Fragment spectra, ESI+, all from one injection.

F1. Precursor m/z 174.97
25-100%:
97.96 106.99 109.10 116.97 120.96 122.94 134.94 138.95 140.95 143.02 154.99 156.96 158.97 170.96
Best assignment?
Likely inorganic or metal-containing ion. This scan alone may not settle the call. Confidence 0.78. Retention 161 s.

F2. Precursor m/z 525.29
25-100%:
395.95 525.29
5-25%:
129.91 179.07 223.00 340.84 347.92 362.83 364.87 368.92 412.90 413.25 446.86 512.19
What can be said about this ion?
Best ion formula, uncertain: C22H46NaO12+. This ion alone may not settle the call. Retention 227 s.

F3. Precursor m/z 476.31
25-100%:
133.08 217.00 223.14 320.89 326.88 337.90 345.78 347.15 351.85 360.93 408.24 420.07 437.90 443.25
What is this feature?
Best ion formula, uncertain: C20H46NO11+. Retention 228 s.

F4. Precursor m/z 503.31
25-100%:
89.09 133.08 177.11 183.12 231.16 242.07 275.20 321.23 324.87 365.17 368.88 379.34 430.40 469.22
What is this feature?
Best ion formula, uncertain: C22H47O12+. Retention 231 s.

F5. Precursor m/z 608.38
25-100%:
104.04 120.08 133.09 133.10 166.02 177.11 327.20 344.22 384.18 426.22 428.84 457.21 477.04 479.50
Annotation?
Best ion formula, uncertain: C26H58NO14+. This scan alone may not settle the call. Retention 238 s.

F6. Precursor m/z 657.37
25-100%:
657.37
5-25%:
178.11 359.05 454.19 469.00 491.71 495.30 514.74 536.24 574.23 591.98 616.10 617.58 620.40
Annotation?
Best ion formula, uncertain: C28H58NaO15+. This ion alone may not settle the call. Retention 240 s.

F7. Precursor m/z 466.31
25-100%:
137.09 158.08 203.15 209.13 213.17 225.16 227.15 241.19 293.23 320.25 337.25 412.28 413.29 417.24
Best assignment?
Ion formula C26H44NO6+; adduct and structure open. Retention 264 s.

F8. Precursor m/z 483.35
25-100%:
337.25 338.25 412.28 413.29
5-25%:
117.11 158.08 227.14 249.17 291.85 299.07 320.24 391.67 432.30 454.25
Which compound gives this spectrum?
Tentatively glycocholic acid, CC(CCC(=O)NCC(=O)O)C1CCC2C3C(O)CC4CC(O)CCC4(C)C3CC(O)C12C or a related isomer (C26H43NO6, [M+NH4]+). This scan alone may not settle the call. Confidence 0.63. Retention 305 s.
Possible structures for C26H43NO6 [M+NH4]+ (probability): 0.14 glycocholic acid, CC(CCC(=O)NCC(=O)O)C1CCC2C3C(O)CC4CC(O)CCC4(C)C3CC(O)C12C; 0.07 CC(CCC(=O)NCC(=O)O)C1CCC2C3CC(O)C4CC(O)CCC4(C)C3CC(O)C12C; 0.06 CC(CCC(=O)NCC(=O)O)C1CCC2C3(O)CCC4CC(O)CCC4(C)C3CC(O)C12C; 0.05 glycohyocholic acid, CC(CCC(=O)NCC(=O)O)C1CCC2C3C(O)C(O)C4CC(O)CCC4(C)C3CCC12C; 0.03 CC(CCC(=O)C(N)C(=O)O)C1CCC2C3C(O)CC4CC(O)CCC4(C)C3CC(O)C12C; 0.65 none of these

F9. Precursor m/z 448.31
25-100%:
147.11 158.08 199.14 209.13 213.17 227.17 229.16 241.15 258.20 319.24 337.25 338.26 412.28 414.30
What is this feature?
[M+H-H2O]+ of C26H43NO6; probably glycocholic acid, CC(CCC(=O)NCC(=O)O)C1CCC2C3C(O)CC4CC(O)CCC4(C)C3CC(O)C12C or a near isomer. Retention 309 s.

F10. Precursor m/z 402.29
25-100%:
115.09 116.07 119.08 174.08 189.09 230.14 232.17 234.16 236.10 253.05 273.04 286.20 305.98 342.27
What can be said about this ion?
Best ion formula, uncertain: C21H40NO6+. Retention 347 s.

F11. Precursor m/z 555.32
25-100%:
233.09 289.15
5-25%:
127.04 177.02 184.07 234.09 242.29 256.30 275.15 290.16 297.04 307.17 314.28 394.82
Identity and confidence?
Best ion formula, uncertain: C24H54NaO8P2+. This scan alone may not settle the call. Confidence 0.83. Retention 391 s.

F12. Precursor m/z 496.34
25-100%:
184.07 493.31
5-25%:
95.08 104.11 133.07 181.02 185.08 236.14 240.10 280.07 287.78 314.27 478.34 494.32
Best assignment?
Best ion formula, uncertain: C24H51NO7P+. Retention 391 s.

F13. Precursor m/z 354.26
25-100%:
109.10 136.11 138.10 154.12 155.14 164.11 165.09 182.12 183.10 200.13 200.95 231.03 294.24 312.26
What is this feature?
Best ion formula, uncertain: C20H36NO4+. Retention 402 s.

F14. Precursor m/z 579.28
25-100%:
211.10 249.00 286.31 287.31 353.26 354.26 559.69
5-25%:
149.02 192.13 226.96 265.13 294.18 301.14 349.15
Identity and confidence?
Best ion formula, uncertain: C25H48NaO11S+. This scan alone may not settle the call. Retention 406 s.

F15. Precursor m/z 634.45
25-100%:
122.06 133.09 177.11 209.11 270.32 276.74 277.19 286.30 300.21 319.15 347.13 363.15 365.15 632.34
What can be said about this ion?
Best ion formula, uncertain: C33H64NO10+. This scan alone may not settle the call. Retention 421 s.

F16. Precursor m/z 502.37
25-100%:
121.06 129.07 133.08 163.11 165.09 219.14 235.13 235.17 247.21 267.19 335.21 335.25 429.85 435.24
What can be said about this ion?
Best ion formula, uncertain: C27H52NO7+. Retention 428 s.

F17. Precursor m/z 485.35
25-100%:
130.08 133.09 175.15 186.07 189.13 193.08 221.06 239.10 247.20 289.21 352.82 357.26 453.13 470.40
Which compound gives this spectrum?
Best ion formula, uncertain: C27H49O7+. This ion alone may not settle the call. Retention 428 s.

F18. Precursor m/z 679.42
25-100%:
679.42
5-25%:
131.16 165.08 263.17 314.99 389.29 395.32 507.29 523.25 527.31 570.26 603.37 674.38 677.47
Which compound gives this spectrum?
Best ion formula, uncertain: C39H60NaO8+. This ion alone may not settle the call. Retention 478 s.

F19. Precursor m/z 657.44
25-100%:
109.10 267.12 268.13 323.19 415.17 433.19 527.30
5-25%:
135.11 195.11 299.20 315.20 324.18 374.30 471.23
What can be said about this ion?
Best ion formula, uncertain: C39H61O8+. This scan alone may not settle the call. Confidence 0.54. Retention 479 s.
Possible structures for C39H60O8 [M+H]+ (probability): 0.28 CC(C)(C)c1cc(CCC(=O)OCC(CO)(CO)COC(=O)CCc2cc(C(C)(C)C)c(O)c(C(C)(C)C)c2)cc(C(C)(C)C)c1O; 0.03 CC(C)(C)c1cc(CCC(=O)OCC(C)(COC(=O)CCc2cc(C(C)(C)C)c(O)c(C(C)(C)C)c2)C(O)O)cc(C(C)(C)C)c1O; 0.69 none of these

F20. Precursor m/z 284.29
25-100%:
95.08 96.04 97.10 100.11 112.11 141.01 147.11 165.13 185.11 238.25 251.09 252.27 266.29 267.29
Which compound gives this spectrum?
Ion formula C18H38NO+; adduct and structure open. Retention 559 s.

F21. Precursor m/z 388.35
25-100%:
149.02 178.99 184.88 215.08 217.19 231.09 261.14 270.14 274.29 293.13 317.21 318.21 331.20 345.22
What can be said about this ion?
Best ion formula, uncertain: C24H47NNaO+. This ion alone may not settle the call. Retention 599 s.

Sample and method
The study covers: Acropora, Porites
Mass spectrometer: maXis
Preparation in this study: Tissue discs extracted in 70% methanol/30% water; Bruker maXis qTOF, water-acetonitrile gradient with 0.1% formic acid, 0.5 ml/min, positive mode data-dependent MS/MS.
Study design: Coral holobionts on remote reef islands were sampled along transects across the interface with competing algae or other corals. Samples A to E run from coral, through the interaction zone, into the competitor. The study tests how self versus non-self interactions change the coral metabolome.
Extract: 70% methanol
Setting: Millennium island
Method: maXis qTOF positive mode
Transect sample: E
Material: coral or algae tissue disc
Project: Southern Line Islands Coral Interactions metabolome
